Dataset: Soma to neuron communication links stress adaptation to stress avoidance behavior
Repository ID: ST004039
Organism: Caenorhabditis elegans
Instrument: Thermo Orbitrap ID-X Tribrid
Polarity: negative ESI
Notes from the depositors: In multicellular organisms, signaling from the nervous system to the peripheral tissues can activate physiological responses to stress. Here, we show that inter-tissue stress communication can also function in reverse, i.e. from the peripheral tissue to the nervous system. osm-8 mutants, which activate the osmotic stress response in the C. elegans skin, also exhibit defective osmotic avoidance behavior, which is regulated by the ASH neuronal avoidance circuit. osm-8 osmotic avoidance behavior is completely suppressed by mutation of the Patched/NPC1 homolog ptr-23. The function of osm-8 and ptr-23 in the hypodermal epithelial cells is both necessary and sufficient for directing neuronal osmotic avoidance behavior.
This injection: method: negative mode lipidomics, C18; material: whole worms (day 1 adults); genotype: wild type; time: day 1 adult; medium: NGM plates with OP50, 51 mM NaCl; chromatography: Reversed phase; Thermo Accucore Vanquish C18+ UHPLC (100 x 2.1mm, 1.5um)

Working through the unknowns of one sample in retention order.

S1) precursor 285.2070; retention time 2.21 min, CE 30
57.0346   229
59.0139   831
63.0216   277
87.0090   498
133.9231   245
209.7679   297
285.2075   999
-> Ion formula probably C16H29O4-. Estimated probability 0.80. The spectrum may be mixed.
Peak assignments: 57.0346 C3H5O-; 59.0139 C2H3O2-; 87.0090 C3H3O3-; 285.2075 C16H29O4- precursor

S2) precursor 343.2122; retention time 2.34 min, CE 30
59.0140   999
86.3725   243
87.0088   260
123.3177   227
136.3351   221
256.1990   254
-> Ion formula C18H31O6-; adduct and structure open. Estimated probability 0.91. The spectrum may be mixed.
Peak assignments: 59.0140 C2H3O2-; 87.0088 C3H3O3-

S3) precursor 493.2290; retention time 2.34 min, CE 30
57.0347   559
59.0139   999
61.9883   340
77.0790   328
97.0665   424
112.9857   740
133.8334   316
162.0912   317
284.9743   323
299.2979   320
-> Ion formula probably C22H37O12-. This ion alone may not settle the call. The spectrum may be mixed.

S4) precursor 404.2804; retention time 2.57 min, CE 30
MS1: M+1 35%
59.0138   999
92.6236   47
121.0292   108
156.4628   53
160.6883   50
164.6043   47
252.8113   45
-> Ion formula C24H38NO4-; adduct and structure open. Estimated probability 0.94.
Peak assignments: 59.0138 C2H3O2-; 121.0292 C7H5O2-

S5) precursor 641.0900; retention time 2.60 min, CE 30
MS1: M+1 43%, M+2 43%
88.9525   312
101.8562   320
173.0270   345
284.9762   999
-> Likely inorganic or metal-containing ion. Estimated probability 0.65.

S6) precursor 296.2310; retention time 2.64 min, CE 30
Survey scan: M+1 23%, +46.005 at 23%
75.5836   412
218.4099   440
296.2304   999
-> Ion formula probably C18H31O3-. The selected precursor is its M+1 isotope peak.

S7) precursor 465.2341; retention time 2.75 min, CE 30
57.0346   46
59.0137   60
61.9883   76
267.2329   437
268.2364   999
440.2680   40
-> Ion formula probably C21H37O11-. This ion alone may not settle the call. Much of the strong signal is not assigned to this ion. The spectrum may be mixed.

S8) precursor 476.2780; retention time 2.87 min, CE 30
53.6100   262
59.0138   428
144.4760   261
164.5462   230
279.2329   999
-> A weak lead: LPE 18:2, C23H44NO7P, [M-H]-. This scan alone may not settle the call. Estimated probability 0.67.
Peak assignments: 59.0138 C2H3O2-; 279.2329 C18H31O2-

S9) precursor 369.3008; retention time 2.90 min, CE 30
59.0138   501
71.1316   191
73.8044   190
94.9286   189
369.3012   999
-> Ion formula C22H41O4-; adduct and structure open. This scan alone may not settle the call. The spectrum may be mixed.

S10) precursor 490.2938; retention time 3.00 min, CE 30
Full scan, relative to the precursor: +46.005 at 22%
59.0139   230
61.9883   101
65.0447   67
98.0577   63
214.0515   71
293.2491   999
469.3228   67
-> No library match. Ranked ion formulas (unconfirmed): C24H45NO7P- (73% of fragment height). Assuming C24H45NO7P-: main product ions: 293.2491 C19H33O2-, 214.0515 C12H8NO3-, 59.0139 C2H3O2-.

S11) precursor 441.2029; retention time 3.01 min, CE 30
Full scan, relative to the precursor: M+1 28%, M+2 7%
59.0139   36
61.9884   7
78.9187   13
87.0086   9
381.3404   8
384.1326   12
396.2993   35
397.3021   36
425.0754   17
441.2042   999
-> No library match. No confident formula.

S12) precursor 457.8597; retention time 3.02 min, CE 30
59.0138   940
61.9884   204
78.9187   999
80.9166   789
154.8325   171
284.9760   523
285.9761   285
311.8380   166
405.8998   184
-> Likely inorganic or metal-containing ion. Estimated probability 0.80. The spectrum may be mixed.

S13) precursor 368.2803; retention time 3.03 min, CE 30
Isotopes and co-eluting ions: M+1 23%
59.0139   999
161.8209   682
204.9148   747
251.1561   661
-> Ion formula C21H38NO4-; adduct and structure open.

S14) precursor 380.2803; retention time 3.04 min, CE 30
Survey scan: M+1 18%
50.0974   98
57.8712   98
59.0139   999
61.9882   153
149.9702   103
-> Ion formula C22H38NO4-; adduct and structure open. Estimated probability 0.99.
Peak assignments: 59.0139 C2H3O2-

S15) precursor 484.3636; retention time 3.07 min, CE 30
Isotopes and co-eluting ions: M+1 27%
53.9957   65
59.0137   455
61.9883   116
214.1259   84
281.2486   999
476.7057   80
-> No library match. Ranked ion formulas (unconfirmed): C27H50NO6- (71% of fragment height). Assuming C27H50NO6-: assigned ions: 281.2486 C18H33O2-, 59.0137 C2H3O2-.

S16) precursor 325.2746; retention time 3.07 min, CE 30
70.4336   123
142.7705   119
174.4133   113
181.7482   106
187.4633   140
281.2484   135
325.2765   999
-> Ion formula C20H37O3-; adduct and structure open. This scan alone may not settle the call. The spectrum may be mixed.

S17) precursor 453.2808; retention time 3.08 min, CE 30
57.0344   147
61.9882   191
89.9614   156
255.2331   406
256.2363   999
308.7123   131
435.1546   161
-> Ion formula probably C21H43NO7P-. The selected precursor is its M+1 isotope peak. The spectrum may be mixed.

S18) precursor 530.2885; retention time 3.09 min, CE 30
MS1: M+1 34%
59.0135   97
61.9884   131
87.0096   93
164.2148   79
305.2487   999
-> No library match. Ranked ion formulas (unconfirmed): C26H45NO8P- (74% of fragment height). Assuming C26H45NO8P-: main product ions: 305.2487 C20H33O2-, 87.0096 C3H3O3-, 59.0135 C2H3O2-.

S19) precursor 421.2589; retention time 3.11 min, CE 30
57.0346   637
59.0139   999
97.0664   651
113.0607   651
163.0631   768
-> Ion formula probably C24H37O6-. Estimated probability 0.81. The spectrum may be mixed.
Peak assignments: 57.0346 C3H5O-; 59.0139 C2H3O2-; 97.0664 C6H9O-; 113.0607 C6H9O2-

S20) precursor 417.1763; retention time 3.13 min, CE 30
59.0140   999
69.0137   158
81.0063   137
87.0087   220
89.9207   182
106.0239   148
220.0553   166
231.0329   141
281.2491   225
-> Ion formula C19H29O10-; adduct and structure open. This scan alone may not settle the call. Estimated probability 0.96. The spectrum may be mixed.
Peak assignments: 59.0140 C2H3O2-; 87.0087 C3H3O3-

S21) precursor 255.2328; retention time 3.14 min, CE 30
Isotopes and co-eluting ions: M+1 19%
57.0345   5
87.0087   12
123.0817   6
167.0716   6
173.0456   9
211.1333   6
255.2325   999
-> Ion formula C16H31O2-; adduct and structure open. May be an in-source fragment.

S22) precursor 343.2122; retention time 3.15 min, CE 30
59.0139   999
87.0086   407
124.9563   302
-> Ion formula C18H31O6-; adduct and structure open. Estimated probability 0.98. The spectrum may be mixed.
Peak assignments: 59.0139 C2H3O2-; 87.0086 C3H3O3-

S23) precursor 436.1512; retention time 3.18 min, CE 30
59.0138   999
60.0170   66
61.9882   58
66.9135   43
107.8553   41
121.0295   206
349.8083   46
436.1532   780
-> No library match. Ranked ion formulas (unconfirmed): C23H22N3O6- (61% of fragment height). Top candidate: [M-H]- of C23H23N3O6. Assuming C23H22N3O6-: main product ions: 121.0295 C7H5O2-, 59.0138 C2H3O2-. The spectrum may be mixed.

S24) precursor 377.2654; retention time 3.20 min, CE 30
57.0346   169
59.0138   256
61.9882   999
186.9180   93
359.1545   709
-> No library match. No confident formula. The spectrum may be mixed.

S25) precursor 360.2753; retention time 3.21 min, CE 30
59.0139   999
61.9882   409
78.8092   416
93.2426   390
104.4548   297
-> Ion formula C19H38NO5-; adduct and structure open. This scan alone may not settle the call. Estimated probability 0.97. The spectrum may be mixed.
Peak assignments: 59.0139 C2H3O2-

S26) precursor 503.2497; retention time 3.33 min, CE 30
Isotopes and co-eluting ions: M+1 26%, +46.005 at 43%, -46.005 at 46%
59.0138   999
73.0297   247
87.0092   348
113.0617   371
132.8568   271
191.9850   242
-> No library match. No confident formula.

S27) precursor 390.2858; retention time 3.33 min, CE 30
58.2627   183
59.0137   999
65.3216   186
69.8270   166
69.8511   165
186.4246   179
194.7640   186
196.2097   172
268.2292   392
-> Ion formula C20H40NO6-; adduct and structure open. Estimated probability 0.95. The spectrum may be mixed.
Peak assignments: 59.0137 C2H3O2-; 268.2292 C16H30NO2-

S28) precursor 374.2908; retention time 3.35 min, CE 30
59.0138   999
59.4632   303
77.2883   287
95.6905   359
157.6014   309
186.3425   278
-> Ion formula C20H40NO5-; adduct and structure open. This ion alone may not settle the call. Much of the strong signal is not assigned to this ion. The spectrum may be mixed.

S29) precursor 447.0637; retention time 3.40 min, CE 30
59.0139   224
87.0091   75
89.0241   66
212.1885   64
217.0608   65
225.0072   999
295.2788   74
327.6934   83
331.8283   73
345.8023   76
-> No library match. No confident formula. The spectrum may be mixed.

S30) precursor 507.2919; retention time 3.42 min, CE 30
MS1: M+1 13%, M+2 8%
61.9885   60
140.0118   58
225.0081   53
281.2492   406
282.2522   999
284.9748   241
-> Ion formula C24H45NO8P-; adduct and structure open. The selected precursor is its M+1 isotope peak.

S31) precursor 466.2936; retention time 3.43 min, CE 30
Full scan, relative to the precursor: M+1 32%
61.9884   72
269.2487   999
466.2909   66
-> Likely the lipid LPE 17:0 (C22H46NO7P, [M-H]-). Estimated probability 0.72.
Peak assignments: 269.2487 C17H33O2-; 466.2909 C22H45NO7P- precursor

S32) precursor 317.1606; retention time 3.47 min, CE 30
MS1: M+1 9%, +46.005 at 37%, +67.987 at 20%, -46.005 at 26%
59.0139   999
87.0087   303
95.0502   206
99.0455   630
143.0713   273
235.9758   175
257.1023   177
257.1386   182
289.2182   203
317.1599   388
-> Ion formula probably C15H25O7-. Estimated probability 0.69.
Peak assignments: 59.0139 C2H3O2-; 87.0087 C3H3O3-; 95.0502 C6H7O-; 99.0455 C5H7O2-; 143.0713 C7H11O3-; 257.1023 C12H17O6- (loss of C3H8O); 257.1386 C13H21O5- (loss of C2H4O2); 317.1599 C15H25O7- precursor

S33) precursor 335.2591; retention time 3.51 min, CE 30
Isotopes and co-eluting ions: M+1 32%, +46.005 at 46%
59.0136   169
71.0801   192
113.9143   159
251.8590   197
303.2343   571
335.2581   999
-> Ion formula C21H35O3-; adduct and structure open.

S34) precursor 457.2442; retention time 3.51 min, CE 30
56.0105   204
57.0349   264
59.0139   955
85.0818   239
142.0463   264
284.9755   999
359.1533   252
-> Ion formula probably C23H37O9-. This ion alone may not settle the call. Much of the strong signal is not assigned to this ion. The spectrum may be mixed.
